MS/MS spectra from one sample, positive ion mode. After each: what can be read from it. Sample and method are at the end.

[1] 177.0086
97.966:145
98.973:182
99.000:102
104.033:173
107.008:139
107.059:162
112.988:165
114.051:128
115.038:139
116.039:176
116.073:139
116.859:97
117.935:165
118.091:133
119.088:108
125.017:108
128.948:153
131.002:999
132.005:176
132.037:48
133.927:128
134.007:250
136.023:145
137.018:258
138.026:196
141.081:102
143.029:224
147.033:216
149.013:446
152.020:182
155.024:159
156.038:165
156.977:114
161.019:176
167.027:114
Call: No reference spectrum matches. Formula: undetermined. Losses from the precursor: CO to 149.013, CH2O2 to 131.002, C3H9N to 117.935. By mass alone: 104.033 C3H6NO3+. RT = 18 s

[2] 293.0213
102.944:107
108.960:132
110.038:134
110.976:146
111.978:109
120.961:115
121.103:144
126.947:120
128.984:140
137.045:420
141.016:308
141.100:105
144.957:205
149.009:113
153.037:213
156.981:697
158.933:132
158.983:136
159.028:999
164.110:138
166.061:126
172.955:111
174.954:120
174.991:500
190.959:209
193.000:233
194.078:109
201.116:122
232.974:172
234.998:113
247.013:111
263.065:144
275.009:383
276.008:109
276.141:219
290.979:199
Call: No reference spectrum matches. Formula candidates: C10H8F3N2O3S+ (score 0.77, explains 80%). If right, neutral C10H7F3N2O3S, [M+H]+. If C10H8F3N2O3S+: fragments: 275.009 C10H6F3N2O2S+, 247.013 C9H6F3N2OS+, 234.998 C7H5F2N2O3S+, 144.957 C2F3O2S+, 110.038 C6H5FN+. Losses from the precursor: H2O to 275.009, CH2O2 to 247.013. RT = 27 s

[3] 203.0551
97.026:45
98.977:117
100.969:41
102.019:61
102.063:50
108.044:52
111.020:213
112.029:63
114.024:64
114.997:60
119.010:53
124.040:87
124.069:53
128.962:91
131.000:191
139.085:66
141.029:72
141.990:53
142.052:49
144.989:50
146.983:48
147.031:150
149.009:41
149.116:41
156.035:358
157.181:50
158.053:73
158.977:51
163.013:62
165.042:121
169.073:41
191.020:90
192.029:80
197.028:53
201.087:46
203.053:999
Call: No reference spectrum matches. Formula: undetermined. RT = 18 s

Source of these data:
Source given for the study: mixed oral bacterial isolates
Mass spectrometer: maXis
Material: biofilm extract
Data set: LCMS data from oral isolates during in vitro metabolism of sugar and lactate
